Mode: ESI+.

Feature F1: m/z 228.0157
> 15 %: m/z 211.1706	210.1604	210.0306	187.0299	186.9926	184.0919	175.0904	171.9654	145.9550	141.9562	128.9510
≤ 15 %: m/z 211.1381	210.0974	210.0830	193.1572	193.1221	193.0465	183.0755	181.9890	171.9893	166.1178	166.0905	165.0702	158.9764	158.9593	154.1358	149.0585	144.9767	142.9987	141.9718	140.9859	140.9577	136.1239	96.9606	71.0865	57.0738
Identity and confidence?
By mass alone: 142.9987 C5H3O5+. No confident formula. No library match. RT = 16.9 min

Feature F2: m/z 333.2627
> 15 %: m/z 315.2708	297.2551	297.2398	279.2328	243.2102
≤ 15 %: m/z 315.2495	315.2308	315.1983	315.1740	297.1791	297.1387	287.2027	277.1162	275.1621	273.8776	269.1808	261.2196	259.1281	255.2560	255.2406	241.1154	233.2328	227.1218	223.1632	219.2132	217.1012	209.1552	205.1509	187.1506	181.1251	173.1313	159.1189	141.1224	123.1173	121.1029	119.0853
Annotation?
Likely formula C18H36O5 ([M+H]+, ion C18H37O5+). RT = 16.9 min

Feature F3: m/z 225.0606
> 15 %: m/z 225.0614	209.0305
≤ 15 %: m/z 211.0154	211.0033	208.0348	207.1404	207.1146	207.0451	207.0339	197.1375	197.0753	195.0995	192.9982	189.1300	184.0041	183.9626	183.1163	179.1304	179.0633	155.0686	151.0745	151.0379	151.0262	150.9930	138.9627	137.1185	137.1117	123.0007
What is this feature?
Candidate ion formulas, none certain: C8H9N4O4+, score 0.15. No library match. RT = 16.9 min

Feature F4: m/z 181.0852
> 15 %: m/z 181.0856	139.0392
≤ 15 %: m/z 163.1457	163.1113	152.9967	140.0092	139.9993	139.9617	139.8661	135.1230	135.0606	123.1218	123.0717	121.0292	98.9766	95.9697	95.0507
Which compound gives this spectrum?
Mass differences fit C3H6 to 139.0392. Likely Propylparaben, CCCOC(=O)c1ccc(O)cc1 (C10H12O3, [M+H]+). (p = 0.73). RT = 17.0 min.
Structure candidates for C10H12O3 [M+H]+, most likely first: Propylparaben, CCCOC(=O)c1ccc(O)cc1 (0.73); Isopropylparaben, CC(C)OC(=O)c1ccc(O)cc1 (0.05); something else (0.22)

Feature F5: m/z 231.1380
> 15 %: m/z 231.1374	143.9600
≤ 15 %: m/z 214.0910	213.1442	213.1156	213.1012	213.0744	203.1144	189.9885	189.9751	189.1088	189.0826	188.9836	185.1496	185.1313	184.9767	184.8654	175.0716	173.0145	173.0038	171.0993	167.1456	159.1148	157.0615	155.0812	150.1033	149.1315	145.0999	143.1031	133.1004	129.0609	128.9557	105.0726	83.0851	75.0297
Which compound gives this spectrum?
Mass differences fit CH2O2 to 185.1313. Ion formula probably C15H19O2+. A better scan would help confirm this. RT = 17.0 min

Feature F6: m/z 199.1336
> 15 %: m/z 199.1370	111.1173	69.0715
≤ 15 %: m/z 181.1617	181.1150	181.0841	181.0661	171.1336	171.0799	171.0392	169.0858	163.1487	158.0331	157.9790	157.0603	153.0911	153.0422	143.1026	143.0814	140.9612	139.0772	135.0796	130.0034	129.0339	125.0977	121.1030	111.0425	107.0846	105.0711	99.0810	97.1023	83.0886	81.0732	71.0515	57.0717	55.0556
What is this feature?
Mass differences fit C2H6O to 153.0911. Likely formula C11H18O3 ([M+H]+, ion C11H19O3+). (p = 0.78). RT = 17.0 min

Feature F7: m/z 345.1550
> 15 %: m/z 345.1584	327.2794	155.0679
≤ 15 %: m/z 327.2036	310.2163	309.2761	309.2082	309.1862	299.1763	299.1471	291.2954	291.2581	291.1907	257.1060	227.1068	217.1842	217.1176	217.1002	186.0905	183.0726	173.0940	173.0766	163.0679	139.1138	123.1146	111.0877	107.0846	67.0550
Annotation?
Ion formula probably C16H25O8+. The call may need more than this one scan. RT = 17.1 min

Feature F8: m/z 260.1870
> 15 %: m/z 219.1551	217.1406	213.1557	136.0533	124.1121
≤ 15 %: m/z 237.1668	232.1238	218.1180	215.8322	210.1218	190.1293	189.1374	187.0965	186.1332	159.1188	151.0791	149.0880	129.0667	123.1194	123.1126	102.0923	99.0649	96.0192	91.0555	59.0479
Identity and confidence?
By mass alone: 124.1121 C8H14N+, 102.0923 C5H12NO+. No confident formula. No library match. RT = 17.3 min

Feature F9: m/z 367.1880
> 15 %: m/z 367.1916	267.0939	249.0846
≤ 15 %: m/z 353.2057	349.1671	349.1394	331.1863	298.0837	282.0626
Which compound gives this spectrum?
The ion is C18H32KO5+. This ion alone may not settle the call. RT = 17.4 min

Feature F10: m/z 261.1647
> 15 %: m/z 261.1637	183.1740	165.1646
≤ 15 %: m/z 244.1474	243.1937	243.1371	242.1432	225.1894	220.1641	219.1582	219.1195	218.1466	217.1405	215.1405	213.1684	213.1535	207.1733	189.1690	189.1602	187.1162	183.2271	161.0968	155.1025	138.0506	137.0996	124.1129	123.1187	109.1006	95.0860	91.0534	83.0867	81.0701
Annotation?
By mass alone: 165.1646 C12H21+, 95.0860 C7H11+. Candidate ion formulas, none certain: C12H25N2O2S+, score 0.13. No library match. RT = 17.4 min

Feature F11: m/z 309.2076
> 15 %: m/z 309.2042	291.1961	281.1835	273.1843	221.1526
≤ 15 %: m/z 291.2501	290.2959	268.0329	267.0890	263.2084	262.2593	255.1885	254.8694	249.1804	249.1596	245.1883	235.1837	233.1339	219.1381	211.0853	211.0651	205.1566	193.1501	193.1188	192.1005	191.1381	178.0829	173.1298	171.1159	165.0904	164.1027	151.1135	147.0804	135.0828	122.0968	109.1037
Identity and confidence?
Mass differences fit H2O to 291.1961. Likely formula C18H28O4 ([M+H]+, ion C18H29O4+). (p = 0.79). RT = 17.4 min

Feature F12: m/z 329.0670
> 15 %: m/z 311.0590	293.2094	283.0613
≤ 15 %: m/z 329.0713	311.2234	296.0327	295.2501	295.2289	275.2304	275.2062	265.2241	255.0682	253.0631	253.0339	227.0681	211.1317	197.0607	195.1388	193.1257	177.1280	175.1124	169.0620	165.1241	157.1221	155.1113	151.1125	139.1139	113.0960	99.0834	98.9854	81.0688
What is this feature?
Mass differences fit CH2O2 to 283.0613. Candidate ion formulas, none certain: C12H18NaO7S+, score 0.43. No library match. RT = 17.5 min

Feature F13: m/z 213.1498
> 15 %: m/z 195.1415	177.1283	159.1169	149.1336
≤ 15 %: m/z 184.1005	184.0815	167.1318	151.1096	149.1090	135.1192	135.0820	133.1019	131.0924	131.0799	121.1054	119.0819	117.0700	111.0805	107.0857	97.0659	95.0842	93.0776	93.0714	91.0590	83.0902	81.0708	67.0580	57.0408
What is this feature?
Mass differences fit 2 H2O to 177.1283, 3 H2O to 159.1169, CH2O2 + H2O to 149.1336. Likely formula C12H20O3 ([M+H]+, ion C12H21O3+). RT = 17.6 min

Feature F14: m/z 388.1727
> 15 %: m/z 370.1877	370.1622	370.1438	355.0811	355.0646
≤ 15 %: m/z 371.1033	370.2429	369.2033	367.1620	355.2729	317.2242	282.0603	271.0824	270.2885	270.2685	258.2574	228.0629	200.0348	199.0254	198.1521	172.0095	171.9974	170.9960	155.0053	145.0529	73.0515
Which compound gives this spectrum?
Mass differences fit H2O to 370.1622. Candidate ion formulas, none certain: C16H26N3O8+, score 0.25. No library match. RT = 17.6 min

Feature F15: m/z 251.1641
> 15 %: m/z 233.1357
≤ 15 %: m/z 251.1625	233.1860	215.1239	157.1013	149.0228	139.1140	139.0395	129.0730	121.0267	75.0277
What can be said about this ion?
Ion formula probably C15H23O3+. The call may need more than this one scan. Much of the strong signal is not assigned to this ion. RT = 17.7 min

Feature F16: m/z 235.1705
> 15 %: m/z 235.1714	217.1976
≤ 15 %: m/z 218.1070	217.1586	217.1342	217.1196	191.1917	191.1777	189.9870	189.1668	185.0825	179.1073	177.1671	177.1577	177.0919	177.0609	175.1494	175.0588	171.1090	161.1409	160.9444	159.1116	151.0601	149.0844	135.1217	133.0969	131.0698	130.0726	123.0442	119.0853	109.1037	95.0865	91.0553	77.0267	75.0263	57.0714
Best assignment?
Mass differences fit C4H8 to 179.1073, C2H4O2 to 175.1494. Likely formula C15H22O2 ([M+H]+, ion C15H23O2+). RT = 17.7 min

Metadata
Species: Aspergillus sydowii
Acquired on: TripleTOF 5600
Study design: Aspergillus sydowii was grown at optimal (1 M) and saturated (5.13 M) NaCl to study the metabolome under hypersaline stress. Culture supernatants were compared with their matching salt media controls without the fungus.
Time: 4 days
Method: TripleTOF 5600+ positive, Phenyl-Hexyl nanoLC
Material: culture supernatant
Strain: EXF-12860
Treatment: 5.13 M NaCl
Title: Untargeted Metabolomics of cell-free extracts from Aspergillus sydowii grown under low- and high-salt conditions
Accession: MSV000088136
